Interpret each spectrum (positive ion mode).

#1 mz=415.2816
DOMINANT (above 20% of base peak) at m/z 107.0862 [C8H11+], 119.0870, 135.1197, 145.0998, 149.1325 [C11H17+], 161.1323 [C12H17+], 201.1657, 357.2805 [C24H37O2+ (loss of H3NaO2)], 413.2666, 415.2840 [C24H40NaO4+ precursor].
INTERMEDIATE (5-20%) at m/z 120.0877, 121.1017 [C9H13+], 135.0801 [C9H11O+], 159.1180 [C12H15+], 187.1443, 222.1551, 223.1665 [C12H24NaO2+ (loss of C12H16O2)], 247.1653 [C14H24NaO2+ (loss of C10H16O2)].
Best ion formula, uncertain: C24H40NaO4+. Likely class: Steroids and steroid derivatives. RT 7.8 min.

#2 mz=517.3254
DOMINANT (above 20% of base peak) at m/z 121.0391 [C6H5N2O+], 139.0493 [C6H7N2O2+], 184.0707, 515.3286, 517.3230 [C29H45N2O6+ precursor].
INTERMEDIATE (5-20%) at m/z 95.0874, 140.0506, 145.1019 [C11H13+], 162.0944, 189.1075, 227.1799 [C17H23+], 247.1775, 357.1718 [C21H25O5+ (loss of C8H20N2O)], 374.2374, 415.2906, 497.3197, 515.2702, 515.3618.
Best ion formula, uncertain: C29H45N2O6+. RT 8.7 min.

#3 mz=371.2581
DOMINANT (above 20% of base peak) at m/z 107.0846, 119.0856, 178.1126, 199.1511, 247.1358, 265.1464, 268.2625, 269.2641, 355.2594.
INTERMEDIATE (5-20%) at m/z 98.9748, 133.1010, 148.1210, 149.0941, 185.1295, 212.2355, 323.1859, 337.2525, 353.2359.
Composition C24H35O3+; not identified further. This scan alone may not settle the call. Some main peaks are unassigned, so the spectrum may be mixed. RT 8.0 min.

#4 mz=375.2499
DOMINANT (above 20% of base peak) at m/z 95.0912, 105.0712 [C8H9+], 107.0868 [C8H11+], 109.1012 [C8H13+], 119.0854 [C9H11+], 133.1002 [C10H13+], 135.1180 [C10H15+], 145.0999 [C11H13+], 147.1140, 159.1164 [C12H15+], 161.1325 [C12H17+], 163.1467, 167.1054 [C10H15O2+], 175.1485 [C13H19+], 215.1794 [C16H23+ (loss of C7H12O4)], 261.1817, 357.2755, 373.2375.
Best ion formula, uncertain: C23H35O4+. RT 8.3 min.

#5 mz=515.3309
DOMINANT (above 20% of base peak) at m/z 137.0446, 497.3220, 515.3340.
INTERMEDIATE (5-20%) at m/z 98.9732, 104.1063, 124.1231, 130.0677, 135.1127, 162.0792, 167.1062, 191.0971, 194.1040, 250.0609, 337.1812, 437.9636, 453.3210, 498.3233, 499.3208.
[M+H]+ of C26H46N2O8; a weak lead is Serratamolide-A, CCCCCCCC1CC(=O)NC(CO)C(=O)OC(CCCCCCC)CC(=O)NC(CO)C(=O)O1 or something close to it. RT 9.4 min.

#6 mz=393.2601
DOMINANT (above 20% of base peak) at m/z 105.0698 [C8H9+], 107.0860 [C8H11+], 109.1027, 145.1024 [C11H13+], 147.1146, 159.1167 [C12H15+], 161.1320 [C12H17+], 187.1464, 201.1623, 213.1639 [C16H21+ (loss of C5H17NaO5)], 215.1789, 261.1832 [C15H26NaO2+ (loss of C6H12O3)], 309.2594, 327.2697, 355.2644, 393.2627 [C21H38NaO5+ precursor].
INTERMEDIATE (5-20%) at m/z 119.0865 [C9H11+], 199.1488 [C15H19+ (loss of C6H19NaO5)].
Best ion formula, uncertain: C21H38NaO5+. RT 7.4 min.

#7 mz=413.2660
DOMINANT (above 20% of base peak) at m/z 413.2663 [C24H38NaO4+ precursor].
INTERMEDIATE (5-20%) at m/z 119.0864 [C9H11+].
MINOR (below 5%) at m/z 93.0744, 107.0869, 109.1041, 133.1015 [C10H13+], 135.0805 [C9H11O+], 137.0608 [C8H9O2+], 145.1003 [C11H13+], 149.1372, 155.0111, 159.1184, 187.1442, 315.2273 [C19H32NaO2+ (loss of C5H6O2)], 339.2578, 355.2660 [C24H35O2+ (loss of H3NaO2)], 411.0410, 411.2456.
Best ion formula, uncertain: C24H38NaO4+. This scan alone may not settle the call. RT 7.9 min.

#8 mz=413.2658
DOMINANT (above 20% of base peak) at m/z 119.0862 [C9H11+], 413.2640.
INTERMEDIATE (5-20%) at m/z 107.0878, 117.0705 [C9H9+], 120.0898, 133.0645 [C9H9O+], 135.0809 [C9H11O+].
MINOR (below 5%) at m/z 105.0702, 111.0439, 115.0548, 147.1227, 171.1191, 215.1815, 355.2674, 357.2812, 358.2811.
Likely formula C24H38O4 ([M+Na]+, ion C24H38NaO4+). RT 8.5 min.
Ranked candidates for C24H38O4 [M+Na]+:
  CC(CCC(=O)O)C1CCC2C3CC(=O)C4CC(O)CCC4(C)C3CCC12C, p=0.25
  7alpha-hydroxy-3-oxo-5beta-cholan-24-oate, CC(CCC(=O)O)C1CCC2C3C(O)CC4CC(=O)CCC4(C)C3CCC12C, p=0.14
  12alpha-hydroxy-3-oxo-5beta-cholan-24-oate, CC(CCC(=O)O)C1CCC2C3CCC4CC(=O)CCC4(C)C3CC(O)C12C, p=0.14
  none of these, p=0.47

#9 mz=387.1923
DOMINANT (above 20% of base peak) at m/z 175.0152 [C6H8O4P+], 275.0669 [C11H16O6P+ (loss of C8H16)], 331.1290 [C15H24O6P+ (loss of C4H8)].
INTERMEDIATE (5-20%) at m/z 121.1032, 145.1000 [C11H13+], 147.1158 [C11H15+], 157.1013 [C12H13+], 181.0294, 193.0271, 213.1669, 227.0477 [C10H12O4P+ (loss of C9H20O2)], 231.0771 [C10H16O4P+ (loss of C9H16O2)], 309.2564, 332.1310, 355.2606.
MINOR (below 5%) at m/z 176.0191, 199.1486 [C15H19+ (loss of C4H13O6P)], 229.1589 [C16H21O+ (loss of C3H11O5P)].
Best ion formula, uncertain: C19H32O6P+. RT 7.9 min.
Ranked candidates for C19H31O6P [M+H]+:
  CC(C)(C)c1ccc(OP2(=O)OCC(CO)(CO)CO2)c(C(C)(C)C)c1 (in silico), p=0.18
  none of these, p=0.82

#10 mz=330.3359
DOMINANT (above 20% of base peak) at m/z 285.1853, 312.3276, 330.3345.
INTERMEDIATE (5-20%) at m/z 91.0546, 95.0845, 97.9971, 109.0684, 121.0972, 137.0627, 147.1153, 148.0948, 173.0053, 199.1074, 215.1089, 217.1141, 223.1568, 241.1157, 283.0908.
Best ion formula, uncertain: C20H44NO2+. Some main peaks are unassigned, so the spectrum may be mixed. RT 9.0 min.

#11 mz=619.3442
DOMINANT (above 20% of base peak) at m/z 131.0815 [C5H11N2O2+], 202.0815, 203.0867, 315.1682, 353.2513 [C16H34N4NaO3+], 447.2454, 455.9868, 465.2549 [C31H33N2O2+ (loss of C2H15N2NaO4)], 475.9972, 477.9882, 540.0139.
INTERMEDIATE (5-20%) at m/z 141.1160, 185.9536, 309.9589, 316.1579, 404.2712, 415.9709, 521.6997.
Tentatively Stercobilinogen, CCC1C(=O)NC(Cc2[nH]c(Cc3[nH]c(CC4NC(=O)C(C)C4CC)c(C)c3CCC(=O)O)c(CCC(=O)O)c2C)C1C (C33H48N4O6, [M+Na]+). This scan alone may not settle the call. RT 7.5 min.
Ranked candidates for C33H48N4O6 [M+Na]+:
  Stercobilinogen, CCC1C(=O)NC(Cc2[nH]c(Cc3[nH]c(CC4NC(=O)C(C)C4CC)c(C)c3CCC(=O)O)c(CCC(=O)O)c2C)C1C, p=0.70
  none of these, p=0.30

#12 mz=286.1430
DOMINANT (above 20% of base peak) at m/z 115.0559, 135.0448 [C8H7O2+ (loss of C9H13NO)], 143.0511, 171.0451 [C11H7O2+ (loss of C6H13NO)], 201.0545 [C12H9O3+ (loss of C5H11N)], 286.1443 [C17H20NO3+ precursor].
INTERMEDIATE (5-20%) at m/z 134.0959 [C9H12N+ (loss of C8H8O3)], 135.0722, 136.0459, 159.0415, 172.0475, 173.0594 [C11H9O2+ (loss of C6H11NO)], 202.0569, 203.0668.
MINOR (below 5%) at m/z 116.0588, 180.0808, 214.0995, 243.1824.
Composition C17H20NO3+; not identified further. Likely class: Benzodioxoles. This scan alone may not settle the call. RT 7.6 min.

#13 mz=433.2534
DOMINANT (above 20% of base peak) at m/z 107.0860 [C8H11+], 119.0861 [C9H11+], 120.0887, 135.0805 [C9H11O+], 433.2544 [C23H38NaO6+ precursor].
INTERMEDIATE (5-20%) at m/z 105.0692 [C8H9+], 108.0884, 124.9919, 129.0528 [C4H10NaO3+], 136.0815, 145.1018 [C11H13+], 175.0400 [C10H7O3+], 187.1500, 331.2239 [C19H32NaO3+ (loss of C4H6O3)], 333.2393 [C19H34NaO3+ (loss of C4H4O3)], 373.2332 [C21H34NaO4+ (loss of C2H4O2)], 375.2464.
MINOR (below 5%) at m/z 233.0758.
Likely formula C23H38O6 ([M+Na]+, ion C23H38NaO6+). RT 8.1 min.

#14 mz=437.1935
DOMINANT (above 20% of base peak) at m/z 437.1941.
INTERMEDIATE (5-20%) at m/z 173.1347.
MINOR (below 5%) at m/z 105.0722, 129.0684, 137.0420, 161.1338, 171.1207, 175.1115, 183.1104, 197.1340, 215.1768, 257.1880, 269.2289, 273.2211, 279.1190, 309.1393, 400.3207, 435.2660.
Best ion formula, uncertain: C24H30NaO6+. This scan alone may not settle the call. RT 7.7 min.

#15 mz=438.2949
DOMINANT (above 20% of base peak) at m/z 266.2821 [C18H36N+ (loss of C3H9O6P)], 284.2936 [C18H38NO+ (loss of C3H7O5P)], 364.2615 [C18H39NO4P+ (loss of C3H6O2)].
INTERMEDIATE (5-20%) at m/z 98.9828, 135.0867, 135.1188, 147.1127, 149.1381, 155.0131, 165.0925, 177.1609, 189.1611, 201.1623 [C15H21+], 203.1786 [C15H23+], 225.1670, 257.2121 [C15H29O3+ (loss of C6H16NO3P)], 267.2856, 420.2812.
A weak lead: LPE O-16:1, C21H44NO6P, [M+H]+. RT 9.4 min.

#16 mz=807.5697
DOMINANT (above 20% of base peak) at m/z 413.2644 [C24H38NaO4+], 415.2807 [C24H40NaO4+], 416.2823.
INTERMEDIATE (5-20%) at m/z 357.2778, 414.2660, 433.2918, 437.1925.
MINOR (below 5%) at m/z 317.2503, 358.2804, 391.2446, 395.2753, 417.2886, 434.2968, 435.2694, 438.1931, 449.2523, 467.2635.
Composition C48H80NaO8+; not identified further. This scan alone may not settle the call. RT 8.4 min.

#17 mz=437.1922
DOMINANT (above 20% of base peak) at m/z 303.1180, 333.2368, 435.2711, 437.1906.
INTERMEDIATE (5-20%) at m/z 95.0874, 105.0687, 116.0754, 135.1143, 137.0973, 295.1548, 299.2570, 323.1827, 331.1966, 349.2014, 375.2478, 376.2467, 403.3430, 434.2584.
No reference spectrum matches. No formula scored well. Low-mass fragments fit 137.0973 C9H13O+. RT 8.8 min.

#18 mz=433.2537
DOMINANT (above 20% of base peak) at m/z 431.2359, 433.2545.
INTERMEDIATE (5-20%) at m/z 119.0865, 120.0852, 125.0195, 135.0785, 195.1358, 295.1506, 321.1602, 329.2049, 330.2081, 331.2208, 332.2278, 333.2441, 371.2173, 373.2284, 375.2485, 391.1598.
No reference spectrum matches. No formula scored well. Low-mass fragments fit 119.0865 C9H11+. RT 8.8 min.

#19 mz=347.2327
DOMINANT (above 20% of base peak) at m/z 149.0729, 158.0604 [C10H8NO+ (loss of C10H23NO2)], 175.0858 [C10H11N2O+ (loss of C10H20O2)], 176.0893, 209.0918 [C10H13N2O3+ (loss of C10H18)], 218.0807 [C12H12NO3+ (loss of C8H19N)], 221.0923 [C11H13N2O3+ (loss of C9H18)], 244.2039, 256.2637, 287.2100 [C18H27N2O+ (loss of C2H4O2)], 347.2329 [C20H31N2O3+ precursor].
INTERMEDIATE (5-20%) at m/z 130.0644 [C9H8N+], 146.0615, 172.0741, 192.0641 [C10H10NO3+ (loss of C10H21N)], 230.1915 [C16H24N+ (loss of C4H7NO3)], 270.1876 [C18H24NO+ (loss of C2H7NO2)], 274.2031.
Likely formula C20H30N2O3 ([M+H]+, ion C20H31N2O3+). RT 7.1 min.

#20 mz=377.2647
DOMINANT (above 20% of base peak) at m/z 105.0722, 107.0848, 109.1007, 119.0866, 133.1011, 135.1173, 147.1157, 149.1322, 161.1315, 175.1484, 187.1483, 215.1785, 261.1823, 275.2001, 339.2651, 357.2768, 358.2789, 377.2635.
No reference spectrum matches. No formula scored well. Low-mass fragments fit 135.1173 C10H15+, 133.1011 C10H13+, 119.0866 C9H11+. RT 8.4 min.

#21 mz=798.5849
DOMINANT (above 20% of base peak) at m/z 373.2737 [C24H37O3+], 391.2816 [C24H39O4+], 409.1746, 410.1769, 413.2646.
INTERMEDIATE (5-20%) at m/z 309.2551 [C23H33+], 355.2611 [C24H35O2+], 356.2659, 387.1907, 392.2845, 407.2413 [C23H35O6+], 411.1826, 411.2532 [C26H35O4+], 414.2670.
MINOR (below 5%) at m/z 337.2527 [C24H33O+], 374.2744, 409.2473, 410.2603.
Best ion formula, uncertain: C48H80NO8+. Another ion of the same compound would help confirm this. RT 7.9 min.

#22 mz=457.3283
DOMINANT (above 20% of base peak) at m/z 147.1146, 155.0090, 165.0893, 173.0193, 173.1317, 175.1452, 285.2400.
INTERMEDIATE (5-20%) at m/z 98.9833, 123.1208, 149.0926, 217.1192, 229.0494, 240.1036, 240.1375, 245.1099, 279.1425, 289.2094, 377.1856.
Best ion formula, uncertain: C29H45O4+. This scan alone may not settle the call. Some main peaks are unassigned, so the spectrum may be mixed. RT 9.3 min.

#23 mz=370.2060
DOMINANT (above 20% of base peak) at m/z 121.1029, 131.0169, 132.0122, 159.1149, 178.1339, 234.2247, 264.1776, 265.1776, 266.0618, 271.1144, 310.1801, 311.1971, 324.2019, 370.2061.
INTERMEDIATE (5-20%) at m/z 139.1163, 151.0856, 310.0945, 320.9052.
Best ion formula, uncertain: C19H32NO4S+. This scan alone may not settle the call. RT 7.2 min.

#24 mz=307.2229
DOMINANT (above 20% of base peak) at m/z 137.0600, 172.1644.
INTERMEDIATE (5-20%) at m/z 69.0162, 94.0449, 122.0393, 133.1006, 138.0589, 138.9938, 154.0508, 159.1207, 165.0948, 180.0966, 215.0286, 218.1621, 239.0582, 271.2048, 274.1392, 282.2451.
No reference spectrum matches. No formula scored well. RT 8.2 min.

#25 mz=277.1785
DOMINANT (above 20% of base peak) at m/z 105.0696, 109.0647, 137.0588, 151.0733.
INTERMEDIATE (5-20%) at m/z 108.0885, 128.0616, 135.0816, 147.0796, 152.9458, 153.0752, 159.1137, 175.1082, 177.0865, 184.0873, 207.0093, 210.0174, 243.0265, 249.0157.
Likely formula C17H24O3 ([M+H]+, ion C17H25O3+). Some main peaks are unassigned, so the spectrum may be mixed. RT 8.5 min.

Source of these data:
Organism or sample type: Homo sapiens
Instrument: maXis
Study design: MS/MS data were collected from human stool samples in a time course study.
Material: stool
Method: maXis instrument, MS/MS
Data set: Human Stool Study from Human Stool
Keywords: Human, Time Course, Stool
MassIVE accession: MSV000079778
